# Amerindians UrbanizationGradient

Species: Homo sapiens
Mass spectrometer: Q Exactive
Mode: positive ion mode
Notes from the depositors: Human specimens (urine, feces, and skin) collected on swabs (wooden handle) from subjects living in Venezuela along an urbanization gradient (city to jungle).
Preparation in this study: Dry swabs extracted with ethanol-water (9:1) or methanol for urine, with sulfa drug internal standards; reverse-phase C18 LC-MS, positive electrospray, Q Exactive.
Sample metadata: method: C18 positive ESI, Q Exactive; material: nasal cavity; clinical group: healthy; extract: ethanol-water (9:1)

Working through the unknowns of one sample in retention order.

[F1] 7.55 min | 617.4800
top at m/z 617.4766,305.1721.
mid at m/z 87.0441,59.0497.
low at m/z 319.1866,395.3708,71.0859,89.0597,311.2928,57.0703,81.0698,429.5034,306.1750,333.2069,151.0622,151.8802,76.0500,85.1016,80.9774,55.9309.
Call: Small ions: 89.0597 C4H9O2+, 87.0441 C4H7O2+, 81.0698 C6H9+, 71.0859 C5H11+, 59.0497 C3H7O+, 57.0703 C4H9+.

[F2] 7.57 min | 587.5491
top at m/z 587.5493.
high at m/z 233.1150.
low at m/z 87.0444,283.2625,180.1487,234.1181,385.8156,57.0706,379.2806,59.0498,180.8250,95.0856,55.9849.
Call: Best ion formula, uncertain: C36H72N2NaO2+. This ion alone may not settle the call.

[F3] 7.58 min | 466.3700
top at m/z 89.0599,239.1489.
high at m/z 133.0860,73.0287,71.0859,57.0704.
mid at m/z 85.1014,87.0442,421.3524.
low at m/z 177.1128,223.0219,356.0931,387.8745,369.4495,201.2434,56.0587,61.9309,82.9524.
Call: Small ions: 89.0599 C4H9O2+, 87.0442 C4H7O2+, 85.1014 C6H13+, 73.0287 C3H5O2+, 71.0859 C5H11+, 57.0704 C4H9+.

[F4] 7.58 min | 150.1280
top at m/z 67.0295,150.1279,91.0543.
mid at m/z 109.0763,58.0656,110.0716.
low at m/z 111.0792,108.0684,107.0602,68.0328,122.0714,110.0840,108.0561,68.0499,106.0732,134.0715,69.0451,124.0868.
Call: Composition C10H16N+; not identified further.

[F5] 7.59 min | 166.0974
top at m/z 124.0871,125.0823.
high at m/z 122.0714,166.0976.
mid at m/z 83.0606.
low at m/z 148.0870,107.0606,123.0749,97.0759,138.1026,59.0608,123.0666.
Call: C8H12N3O+; most likely C8H11N3O as [M+H]+. No structure assigned.
Ranked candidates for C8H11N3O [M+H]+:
N-[(2-methylpyrimidin-4-yl)methyl]acetamide, CC(=O)NCc1ccnc(C)n1, p=0.05
CC(=O)Cc1cnc(C)nc1N (in silico), p=0.05
Cc1ncc(CCC=O)c(N)n1 (in silico), p=0.03
other, p=0.87
Peak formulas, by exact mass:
166.0976 = precursor
148.0870 = C8H10N3+ loss of H2O
124.0871 = C6H10N3+ loss of C2H2O
122.0714 = C6H8N3+ loss of C2H4O
107.0606 = C6H7N2+ loss of C2H5NO
83.0606 = C4H7N2+ loss of C4H5NO

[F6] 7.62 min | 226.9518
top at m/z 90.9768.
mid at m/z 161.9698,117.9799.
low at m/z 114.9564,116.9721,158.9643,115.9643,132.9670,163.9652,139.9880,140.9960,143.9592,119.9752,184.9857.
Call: Likely inorganic or metal-containing ion.

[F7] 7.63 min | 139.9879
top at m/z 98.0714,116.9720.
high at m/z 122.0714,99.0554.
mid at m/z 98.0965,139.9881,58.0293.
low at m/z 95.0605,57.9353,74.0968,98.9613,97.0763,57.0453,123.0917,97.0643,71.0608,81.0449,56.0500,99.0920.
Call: Likely inorganic or metal-containing ion. This scan alone may not settle the call.

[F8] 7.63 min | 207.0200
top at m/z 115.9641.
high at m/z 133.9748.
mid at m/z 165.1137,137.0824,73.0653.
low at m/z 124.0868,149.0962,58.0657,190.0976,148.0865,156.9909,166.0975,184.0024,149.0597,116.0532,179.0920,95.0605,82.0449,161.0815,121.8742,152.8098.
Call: Likely inorganic or metal-containing ion. This scan alone may not settle the call.
